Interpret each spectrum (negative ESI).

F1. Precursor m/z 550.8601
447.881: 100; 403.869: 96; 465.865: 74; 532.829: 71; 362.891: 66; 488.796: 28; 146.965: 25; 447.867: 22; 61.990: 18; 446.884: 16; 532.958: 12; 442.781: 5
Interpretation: Likely inorganic or metal-containing ion. A better scan would help confirm this. Confidence 0.76. Elutes at 11.1 min. Energy setting: 30.

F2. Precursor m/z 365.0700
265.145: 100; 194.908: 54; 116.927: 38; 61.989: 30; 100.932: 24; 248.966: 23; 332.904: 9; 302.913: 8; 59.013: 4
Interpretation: Likely inorganic or metal-containing ion. A better scan would help confirm this. Confidence 0.78. Elutes at 11.2 min. Energy setting: 30.

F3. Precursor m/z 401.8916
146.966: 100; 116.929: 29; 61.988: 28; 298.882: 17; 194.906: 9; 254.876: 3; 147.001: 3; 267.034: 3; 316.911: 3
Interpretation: Likely inorganic or metal-containing ion. Confidence 0.80. Elutes at 11.3 min. Energy setting: 30.

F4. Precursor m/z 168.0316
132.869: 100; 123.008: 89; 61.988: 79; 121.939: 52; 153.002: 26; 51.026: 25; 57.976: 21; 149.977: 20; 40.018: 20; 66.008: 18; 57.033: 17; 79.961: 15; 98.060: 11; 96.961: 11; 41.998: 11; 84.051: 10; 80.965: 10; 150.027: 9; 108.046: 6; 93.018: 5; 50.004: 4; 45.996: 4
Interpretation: Likely inorganic or metal-containing ion. Confidence 0.80. Elutes at 11.6 min. Energy setting: 30.

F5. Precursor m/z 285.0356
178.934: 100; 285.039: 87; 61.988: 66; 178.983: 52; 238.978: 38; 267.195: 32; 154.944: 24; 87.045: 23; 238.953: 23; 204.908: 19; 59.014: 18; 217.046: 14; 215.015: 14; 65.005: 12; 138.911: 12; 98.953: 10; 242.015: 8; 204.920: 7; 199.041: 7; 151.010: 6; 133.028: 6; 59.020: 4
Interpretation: Fragments with one fitting formula: 87.045 C4H7O2-, 59.014 C2H3O2-. No formula scored well. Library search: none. Elutes at 11.7 min. Energy setting: 30.

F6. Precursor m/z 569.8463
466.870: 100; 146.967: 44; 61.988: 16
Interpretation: Likely inorganic or metal-containing ion. Confidence 0.80. Elutes at 11.7 min. Energy setting: 30.

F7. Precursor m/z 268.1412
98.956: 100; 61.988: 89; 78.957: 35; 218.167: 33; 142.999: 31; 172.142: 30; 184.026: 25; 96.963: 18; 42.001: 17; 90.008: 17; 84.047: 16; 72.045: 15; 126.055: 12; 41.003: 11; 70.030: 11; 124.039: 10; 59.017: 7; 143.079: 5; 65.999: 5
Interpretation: Fragments with one fitting formula: 84.047 C4H6NO-, 72.045 C3H6NO-, 70.030 C3H4NO-, 41.003 C2HO-. No formula scored well. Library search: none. The spectrum may be mixed. Elutes at 11.9 min. Energy setting: 30.

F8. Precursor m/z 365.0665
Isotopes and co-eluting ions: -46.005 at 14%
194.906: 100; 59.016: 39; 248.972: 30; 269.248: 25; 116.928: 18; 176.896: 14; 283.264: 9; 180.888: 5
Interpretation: Likely inorganic or metal-containing ion. Confidence 0.80. Elutes at 11.9 min. Energy setting: 30.

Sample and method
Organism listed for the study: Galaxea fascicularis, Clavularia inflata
Instrument: ABI Sciex 6600 TripleTOF
Study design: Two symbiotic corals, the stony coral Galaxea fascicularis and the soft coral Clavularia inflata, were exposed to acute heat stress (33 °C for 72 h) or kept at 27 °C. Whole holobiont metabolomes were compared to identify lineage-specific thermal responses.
Method: HILIC, negative mode
Time: 72 h
Material: whole coral holobiont
Treatment: control (27 °C)
Dataset: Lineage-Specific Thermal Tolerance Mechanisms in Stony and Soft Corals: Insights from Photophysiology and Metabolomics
